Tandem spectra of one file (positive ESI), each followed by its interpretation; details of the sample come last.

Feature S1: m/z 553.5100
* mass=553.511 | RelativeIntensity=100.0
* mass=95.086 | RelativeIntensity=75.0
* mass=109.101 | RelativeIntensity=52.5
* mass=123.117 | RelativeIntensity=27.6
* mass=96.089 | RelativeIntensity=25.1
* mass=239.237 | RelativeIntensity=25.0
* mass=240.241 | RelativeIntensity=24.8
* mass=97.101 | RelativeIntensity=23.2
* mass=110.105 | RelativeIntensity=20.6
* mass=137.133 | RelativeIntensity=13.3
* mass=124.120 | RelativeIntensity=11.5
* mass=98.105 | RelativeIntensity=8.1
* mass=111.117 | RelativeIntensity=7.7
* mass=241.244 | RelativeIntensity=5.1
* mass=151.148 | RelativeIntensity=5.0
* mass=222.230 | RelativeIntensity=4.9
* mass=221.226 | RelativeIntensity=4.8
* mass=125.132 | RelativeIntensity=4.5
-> By mass alone: 151.148 C11H19+, 137.133 C10H17+, 125.132 C9H17+, 123.117 C9H15+, 111.117 C8H15+, 109.101 C8H13+, 97.101 C7H13+, 95.086 C7H11+. Candidate ion formulas, none certain: C37H65N2O+, score 0.09. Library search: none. Retention 3591 s.

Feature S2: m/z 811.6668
* mass=184.025 | RelativeIntensity=100.0
* mass=751.635 | RelativeIntensity=68.8 | annotation=C44H89NaO5P+
* mass=752.605 | RelativeIntensity=58.0
* mass=793.732 | RelativeIntensity=21.6
* mass=627.608 | RelativeIntensity=10.2
* mass=628.597 | RelativeIntensity=9.4
* mass=184.791 | RelativeIntensity=3.6
* mass=670.767 | RelativeIntensity=2.3
-> Tentative composition C45H93N2NaO6P+. This scan alone may not settle the call. (p = 0.70). Retention 3606 s.

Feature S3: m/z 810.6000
* mass=751.587 | RelativeIntensity=100.0 | annotation=C44H82NO6P+•
* mass=627.611 | RelativeIntensity=18.1 | annotation=C43H79O2+
* mass=750.922 | RelativeIntensity=10.7
* mass=184.027 | RelativeIntensity=8.9
* mass=792.721 | RelativeIntensity=5.2
* mass=752.428 | RelativeIntensity=5.1
* mass=669.667 | RelativeIntensity=4.8
-> Likely formula C46H84NO8P ([M+H]+, ion C46H85NO8P+). Class: Glycerophospholipids. (p = 0.72). Retention 3607 s.

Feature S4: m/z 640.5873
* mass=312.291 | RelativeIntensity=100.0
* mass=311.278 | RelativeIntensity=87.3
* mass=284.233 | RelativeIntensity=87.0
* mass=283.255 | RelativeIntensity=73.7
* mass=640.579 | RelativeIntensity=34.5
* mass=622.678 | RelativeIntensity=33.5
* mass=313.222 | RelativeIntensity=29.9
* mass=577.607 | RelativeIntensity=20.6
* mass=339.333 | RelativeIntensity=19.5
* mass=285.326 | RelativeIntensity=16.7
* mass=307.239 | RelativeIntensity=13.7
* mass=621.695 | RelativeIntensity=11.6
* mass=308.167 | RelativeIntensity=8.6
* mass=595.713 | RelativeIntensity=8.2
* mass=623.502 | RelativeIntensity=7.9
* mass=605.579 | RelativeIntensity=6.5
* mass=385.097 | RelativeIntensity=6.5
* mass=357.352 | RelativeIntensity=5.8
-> Composition C39H78NO5+; not identified further. This scan alone may not settle the call. Retention 3609 s.

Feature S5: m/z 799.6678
* mass=658.672 | RelativeIntensity=100.0
* mass=184.036 | RelativeIntensity=96.4 | annotation=C4H11NO5P+
* mass=781.760 | RelativeIntensity=20.6
* mass=657.753 | RelativeIntensity=10.5
* mass=756.678 | RelativeIntensity=2.9
* mass=740.682 | RelativeIntensity=2.9
* mass=739.525 | RelativeIntensity=2.3
* mass=755.691 | RelativeIntensity=2.1
-> Probably PE-Cer 44:2;O2, C46H91N2O6P, as [M+H]+. This scan alone may not settle the call. (p = 0.83). Retention 3611 s.

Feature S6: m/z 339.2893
* mass=339.290 | RelativeIntensity=100.0 | annotation=C21H39O3+ (precursor)
* mass=95.086 | RelativeIntensity=15.4 | annotation=C7H11+
* mass=97.101 | RelativeIntensity=13.2 | annotation=C7H13+
* mass=121.101 | RelativeIntensity=13.0 | annotation=C9H13+
* mass=135.117 | RelativeIntensity=12.8 | annotation=C10H15+
* mass=109.101 | RelativeIntensity=10.4 | annotation=C8H13+
* mass=265.253 | RelativeIntensity=7.6 | annotation=C18H33O+
* mass=149.133 | RelativeIntensity=7.4 | annotation=C11H17+
* mass=247.242 | RelativeIntensity=5.8 | annotation=C18H31+
* mass=111.117 | RelativeIntensity=5.5 | annotation=C8H15+
* mass=123.117 | RelativeIntensity=4.5 | annotation=C9H15+
* mass=107.086 | RelativeIntensity=4.4 | annotation=C8H11+
* mass=93.070 | RelativeIntensity=3.8 | annotation=C7H9+
* mass=163.148 | RelativeIntensity=3.3 | annotation=C12H19+
* mass=139.112 | RelativeIntensity=3.0 | annotation=C9H15O+
* mass=125.096 | RelativeIntensity=2.5 | annotation=C8H13O+
* mass=97.065 | RelativeIntensity=2.3 | annotation=C6H9O+
* mass=111.081 | RelativeIntensity=2.2 | annotation=C7H11O+
-> Likely formula C21H40O4 ([M+H-H2O]+, ion C21H39O3+). (p = 0.84). Retention 3612 s.

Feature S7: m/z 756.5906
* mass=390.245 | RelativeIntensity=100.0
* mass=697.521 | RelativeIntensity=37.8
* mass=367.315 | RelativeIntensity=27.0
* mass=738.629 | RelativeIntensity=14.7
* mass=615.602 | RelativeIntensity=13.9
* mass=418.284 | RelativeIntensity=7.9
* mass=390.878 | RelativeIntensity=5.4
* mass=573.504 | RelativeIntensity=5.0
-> Composition C43H83NO7P+; not identified further. This scan alone may not settle the call. Retention 3613 s.

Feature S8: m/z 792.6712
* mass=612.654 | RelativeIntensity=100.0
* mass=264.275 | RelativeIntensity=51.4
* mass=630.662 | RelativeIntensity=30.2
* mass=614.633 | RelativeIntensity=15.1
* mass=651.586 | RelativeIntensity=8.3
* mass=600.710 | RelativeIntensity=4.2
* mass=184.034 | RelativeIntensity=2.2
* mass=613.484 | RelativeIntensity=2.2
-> Composition C48H90NO7+; not identified further. This scan alone may not settle the call. Retention 3616 s.

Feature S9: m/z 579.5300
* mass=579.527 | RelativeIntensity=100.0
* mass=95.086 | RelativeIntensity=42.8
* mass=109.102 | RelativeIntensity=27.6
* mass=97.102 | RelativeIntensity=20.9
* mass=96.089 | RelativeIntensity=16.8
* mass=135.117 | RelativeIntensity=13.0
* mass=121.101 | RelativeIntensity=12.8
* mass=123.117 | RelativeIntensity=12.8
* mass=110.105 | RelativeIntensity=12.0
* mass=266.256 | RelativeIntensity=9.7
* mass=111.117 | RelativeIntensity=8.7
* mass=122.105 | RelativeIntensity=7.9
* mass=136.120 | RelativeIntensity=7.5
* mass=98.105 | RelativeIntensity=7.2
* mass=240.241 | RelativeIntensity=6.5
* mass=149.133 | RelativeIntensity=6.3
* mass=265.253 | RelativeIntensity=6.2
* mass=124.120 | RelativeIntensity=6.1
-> By mass alone: 149.133 C11H17+, 135.117 C10H15+, 123.117 C9H15+, 121.101 C9H13+, 111.117 C8H15+, 109.102 C8H13+, 97.102 C7H13+, 95.086 C7H11+. No formula scored well. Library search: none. Retention 3617 s.

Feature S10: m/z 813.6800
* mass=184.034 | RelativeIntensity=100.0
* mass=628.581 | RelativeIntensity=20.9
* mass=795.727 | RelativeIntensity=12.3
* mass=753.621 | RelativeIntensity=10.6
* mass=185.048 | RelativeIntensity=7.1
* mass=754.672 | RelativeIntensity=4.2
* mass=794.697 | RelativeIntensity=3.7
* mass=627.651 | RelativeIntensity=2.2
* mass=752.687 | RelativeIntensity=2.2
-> Tentative composition C47H94N2O6P+. This ion alone may not settle the call. Some main peaks are unassigned, so the spectrum may be mixed. Retention 3627 s.

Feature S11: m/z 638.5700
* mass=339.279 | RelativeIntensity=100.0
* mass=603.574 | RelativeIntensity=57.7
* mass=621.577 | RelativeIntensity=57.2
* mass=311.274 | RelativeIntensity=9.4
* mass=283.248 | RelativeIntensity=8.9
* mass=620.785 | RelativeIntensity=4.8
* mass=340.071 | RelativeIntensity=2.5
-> Composition C39H76NO5+; not identified further. This scan alone may not settle the call. Some main peaks are unassigned, so the spectrum may be mixed. Retention 3627 s.

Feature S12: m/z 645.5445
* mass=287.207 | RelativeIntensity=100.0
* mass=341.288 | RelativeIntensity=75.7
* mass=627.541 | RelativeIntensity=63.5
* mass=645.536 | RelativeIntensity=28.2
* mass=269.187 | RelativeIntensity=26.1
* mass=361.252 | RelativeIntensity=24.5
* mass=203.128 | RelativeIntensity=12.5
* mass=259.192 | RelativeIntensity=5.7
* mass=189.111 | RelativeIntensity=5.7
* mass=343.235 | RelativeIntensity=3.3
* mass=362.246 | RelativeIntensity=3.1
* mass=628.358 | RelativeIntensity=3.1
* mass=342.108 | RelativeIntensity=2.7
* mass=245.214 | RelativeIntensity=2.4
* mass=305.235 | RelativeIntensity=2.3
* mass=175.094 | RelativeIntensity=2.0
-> Composition C41H73O5+; not identified further. This scan alone may not settle the call. Retention 3633 s.

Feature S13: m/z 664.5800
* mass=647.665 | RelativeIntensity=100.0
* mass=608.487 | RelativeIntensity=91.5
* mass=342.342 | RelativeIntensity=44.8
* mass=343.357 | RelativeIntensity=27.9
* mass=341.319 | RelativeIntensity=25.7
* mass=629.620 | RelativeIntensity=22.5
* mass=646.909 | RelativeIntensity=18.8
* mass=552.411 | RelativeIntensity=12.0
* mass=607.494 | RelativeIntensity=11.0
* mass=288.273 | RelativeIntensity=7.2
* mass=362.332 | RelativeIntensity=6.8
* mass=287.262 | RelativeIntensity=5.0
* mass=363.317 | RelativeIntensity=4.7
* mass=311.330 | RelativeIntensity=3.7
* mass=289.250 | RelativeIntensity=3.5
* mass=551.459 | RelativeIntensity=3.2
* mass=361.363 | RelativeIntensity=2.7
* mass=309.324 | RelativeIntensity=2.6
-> Tentative composition C41H76NO5+. The selected precursor is its M+2 isotope peak. Retention 3634 s.

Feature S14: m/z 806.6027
* mass=184.074 | RelativeIntensity=100.0 | annotation=C5H15NO4P+
* mass=119.086 | RelativeIntensity=10.2 | annotation=C9H11+
* mass=95.086 | RelativeIntensity=9.2 | annotation=C7H11+
* mass=93.070 | RelativeIntensity=9.1 | annotation=C7H9+
* mass=91.055 | RelativeIntensity=9.0 | annotation=C7H7+
* mass=348.363 | RelativeIntensity=8.7 | annotation=C24H46N+
* mass=105.070 | RelativeIntensity=7.5 | annotation=C8H9+
* mass=133.101 | RelativeIntensity=6.4 | annotation=C10H13+
* mass=121.101 | RelativeIntensity=6.4 | annotation=C9H13+
* mass=361.274 | RelativeIntensity=6.3 | annotation=C23H37O3+
* mass=107.086 | RelativeIntensity=6.0 | annotation=C8H11+
* mass=125.000 | RelativeIntensity=5.9 | annotation=C2H6O4P+
* mass=131.086 | RelativeIntensity=5.3 | annotation=C10H11+
* mass=185.077 | RelativeIntensity=4.8
* mass=415.321 | RelativeIntensity=4.7 | annotation=C27H43O3+
* mass=109.102 | RelativeIntensity=4.3 | annotation=C8H13+
* mass=294.316 | RelativeIntensity=4.2 | annotation=C20H40N+
* mass=117.070 | RelativeIntensity=4.0
-> Tentative composition C47H85NO7P+. Class: Glycerophospholipids. (p = 0.87). Retention 3636 s.

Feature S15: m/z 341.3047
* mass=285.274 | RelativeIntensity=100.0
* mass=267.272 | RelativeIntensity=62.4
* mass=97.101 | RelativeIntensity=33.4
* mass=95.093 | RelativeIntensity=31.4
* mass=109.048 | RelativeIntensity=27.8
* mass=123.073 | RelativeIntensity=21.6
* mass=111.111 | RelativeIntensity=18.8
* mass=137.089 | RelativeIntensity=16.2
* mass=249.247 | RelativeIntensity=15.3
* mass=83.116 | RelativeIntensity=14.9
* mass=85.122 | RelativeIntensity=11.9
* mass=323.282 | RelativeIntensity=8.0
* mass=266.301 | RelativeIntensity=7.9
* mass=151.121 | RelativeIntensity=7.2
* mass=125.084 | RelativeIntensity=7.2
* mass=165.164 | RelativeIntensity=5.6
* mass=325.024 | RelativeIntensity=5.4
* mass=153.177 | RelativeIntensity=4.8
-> Tentative composition C21H41O3+. Some main peaks are unassigned, so the spectrum may be mixed. Retention 3643 s.

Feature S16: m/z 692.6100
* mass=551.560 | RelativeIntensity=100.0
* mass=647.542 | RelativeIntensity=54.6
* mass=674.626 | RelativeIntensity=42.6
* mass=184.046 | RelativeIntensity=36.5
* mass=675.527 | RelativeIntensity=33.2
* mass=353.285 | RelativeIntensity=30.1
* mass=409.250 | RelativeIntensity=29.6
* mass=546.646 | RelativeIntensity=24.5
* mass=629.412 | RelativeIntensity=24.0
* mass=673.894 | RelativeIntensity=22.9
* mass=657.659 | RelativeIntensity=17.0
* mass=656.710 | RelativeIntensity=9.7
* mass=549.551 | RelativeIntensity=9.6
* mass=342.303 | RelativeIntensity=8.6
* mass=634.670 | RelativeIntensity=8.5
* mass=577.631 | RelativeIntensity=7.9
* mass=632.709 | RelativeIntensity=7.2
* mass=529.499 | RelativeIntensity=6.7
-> Reads as inorganic or metal-containing ion. (p = 0.65). Retention 3645 s.

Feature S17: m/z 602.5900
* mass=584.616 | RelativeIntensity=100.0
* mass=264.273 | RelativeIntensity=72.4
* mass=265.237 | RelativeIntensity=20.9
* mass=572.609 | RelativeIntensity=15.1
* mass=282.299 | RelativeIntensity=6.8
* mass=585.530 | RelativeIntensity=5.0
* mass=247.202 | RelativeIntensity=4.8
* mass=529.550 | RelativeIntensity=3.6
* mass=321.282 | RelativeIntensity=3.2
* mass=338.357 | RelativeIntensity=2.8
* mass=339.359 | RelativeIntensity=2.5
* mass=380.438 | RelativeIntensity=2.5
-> Composition C40H76NO2+; not identified further. This scan alone may not settle the call. Some main peaks are unassigned, so the spectrum may be mixed. Retention 3647 s.

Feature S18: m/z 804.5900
* mass=420.322 | RelativeIntensity=100.0 | annotation=C26H44O4+•
* mass=385.289 | RelativeIntensity=30.2 | annotation=C29H37+
* mass=760.628 | RelativeIntensity=29.7
* mass=761.612 | RelativeIntensity=25.2
* mass=786.660 | RelativeIntensity=19.0
* mass=184.021 | RelativeIntensity=7.1
* mass=663.638 | RelativeIntensity=7.0
* mass=420.974 | RelativeIntensity=5.5
* mass=662.628 | RelativeIntensity=4.6
* mass=745.588 | RelativeIntensity=3.5
* mass=680.639 | RelativeIntensity=2.9
* mass=759.641 | RelativeIntensity=2.4
* mass=681.714 | RelativeIntensity=2.2
-> Composition C47H83NO7P+; not identified further. Class: Glycerophospholipids. This scan alone may not settle the call. (p = 0.98). Retention 3649 s.

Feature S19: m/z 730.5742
* mass=392.297 | RelativeIntensity=100.0 | annotation=C27H38NO+
* mass=364.263 | RelativeIntensity=54.5
* mass=339.279 | RelativeIntensity=22.9
* mass=712.614 | RelativeIntensity=21.8
* mass=367.307 | RelativeIntensity=17.8
* mass=589.570 | RelativeIntensity=2.1
-> Tentative composition C41H81NO7P+. Class: Glycerophospholipids. This scan alone may not settle the call. (p = 0.84). Retention 3651 s.

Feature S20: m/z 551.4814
* mass=267.211 | RelativeIntensity=100.0 | annotation=C20H27+
* mass=211.148 | RelativeIntensity=11.8 | annotation=C16H19+
* mass=197.133 | RelativeIntensity=9.6 | annotation=C15H17+
* mass=495.267 | RelativeIntensity=7.0
* mass=185.133 | RelativeIntensity=6.8 | annotation=C14H17+
* mass=109.101 | RelativeIntensity=5.7 | annotation=C8H13+
* mass=123.117 | RelativeIntensity=5.6 | annotation=C9H15+
* mass=95.086 | RelativeIntensity=5.5 | annotation=C7H11+
* mass=183.117 | RelativeIntensity=4.6 | annotation=C14H15+
* mass=171.117 | RelativeIntensity=4.2 | annotation=C13H15+
* mass=169.101 | RelativeIntensity=3.3
* mass=225.164 | RelativeIntensity=3.3
* mass=157.101 | RelativeIntensity=3.1
* mass=173.133 | RelativeIntensity=2.8
* mass=439.204 | RelativeIntensity=2.8
* mass=159.117 | RelativeIntensity=2.6
* mass=145.102 | RelativeIntensity=2.4
* mass=119.086 | RelativeIntensity=2.3
-> Tentative composition C38H63O2+. (p = 0.55). Retention 3664 s.
Chance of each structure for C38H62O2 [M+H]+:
CCCCCCCCCCCCCCCCCC(=O)OCC=C(C)C=CC=C(C)C=CC1=C(C)C=CCC1(C)C (in silico), p=0.18
none of these, p=0.82

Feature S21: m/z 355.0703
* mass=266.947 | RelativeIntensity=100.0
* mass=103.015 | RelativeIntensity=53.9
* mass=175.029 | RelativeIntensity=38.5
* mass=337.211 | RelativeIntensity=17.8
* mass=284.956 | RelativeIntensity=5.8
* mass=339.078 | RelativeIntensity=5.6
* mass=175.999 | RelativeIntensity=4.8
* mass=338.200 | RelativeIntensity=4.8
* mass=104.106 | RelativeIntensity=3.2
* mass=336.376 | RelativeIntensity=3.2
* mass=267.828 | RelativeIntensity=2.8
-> Reads as siloxane background ion. This scan alone may not settle the call. (p = 0.93). Retention 3666 s.

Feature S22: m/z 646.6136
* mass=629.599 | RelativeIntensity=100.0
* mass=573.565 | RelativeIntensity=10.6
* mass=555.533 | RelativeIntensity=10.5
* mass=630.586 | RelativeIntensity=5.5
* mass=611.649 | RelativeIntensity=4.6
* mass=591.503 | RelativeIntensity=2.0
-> Tentative composition C42H80NO3+. This scan alone may not settle the call. Some main peaks are unassigned, so the spectrum may be mixed. Retention 3666 s.

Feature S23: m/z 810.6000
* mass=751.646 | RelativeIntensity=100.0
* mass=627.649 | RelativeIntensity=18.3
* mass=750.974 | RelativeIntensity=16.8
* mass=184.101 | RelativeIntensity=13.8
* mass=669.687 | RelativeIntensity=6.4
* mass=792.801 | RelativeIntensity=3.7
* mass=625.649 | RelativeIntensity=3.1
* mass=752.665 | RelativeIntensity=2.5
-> Tentative composition C46H85NO8P+. This scan alone may not settle the call. Some main peaks are unassigned, so the spectrum may be mixed. Retention 3669 s.

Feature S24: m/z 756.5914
* mass=697.557 | RelativeIntensity=100.0 | annotation=C41H78O6P+
* mass=390.282 | RelativeIntensity=86.8
* mass=420.323 | RelativeIntensity=84.1 | annotation=C22H47NO4P+
* mass=392.308 | RelativeIntensity=62.5
* mass=738.613 | RelativeIntensity=35.9
* mass=367.338 | RelativeIntensity=22.3 | annotation=C27H43+
* mass=364.287 | RelativeIntensity=20.5 | annotation=C22H38NO3+
* mass=365.297 | RelativeIntensity=18.5
* mass=337.287 | RelativeIntensity=18.1 | annotation=C18H42O3P+
* mass=573.561 | RelativeIntensity=13.2 | annotation=C39H73O2+
* mass=615.689 | RelativeIntensity=12.5
* mass=393.351 | RelativeIntensity=10.8
* mass=418.324 | RelativeIntensity=7.8
* mass=420.955 | RelativeIntensity=5.1
* mass=696.779 | RelativeIntensity=4.6
* mass=390.993 | RelativeIntensity=4.5
* mass=388.317 | RelativeIntensity=3.0
* mass=698.598 | RelativeIntensity=2.1
-> Tentative composition C43H83NO7P+. This scan alone may not settle the call. (p = 0.72). Retention 3674 s.

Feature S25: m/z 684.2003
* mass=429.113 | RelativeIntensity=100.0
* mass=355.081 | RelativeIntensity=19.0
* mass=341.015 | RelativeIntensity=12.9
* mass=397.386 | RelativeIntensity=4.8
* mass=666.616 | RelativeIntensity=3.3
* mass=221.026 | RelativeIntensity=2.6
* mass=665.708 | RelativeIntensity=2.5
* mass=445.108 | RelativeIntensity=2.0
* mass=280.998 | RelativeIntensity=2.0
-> Reads as siloxane background ion. This scan alone may not settle the call. (p = 0.93). Retention 3697 s.

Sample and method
Organism: Mus musculus
Acquired on: LTQ Orbitrap Velos
Preparation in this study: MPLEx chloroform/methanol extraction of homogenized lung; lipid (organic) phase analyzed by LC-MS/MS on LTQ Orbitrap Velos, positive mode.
Material: lung
Time: 4 days
Method: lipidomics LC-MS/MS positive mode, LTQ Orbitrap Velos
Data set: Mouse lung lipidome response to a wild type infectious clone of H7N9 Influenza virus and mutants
Keywords: omics, lipidomics, H7N9
MassIVE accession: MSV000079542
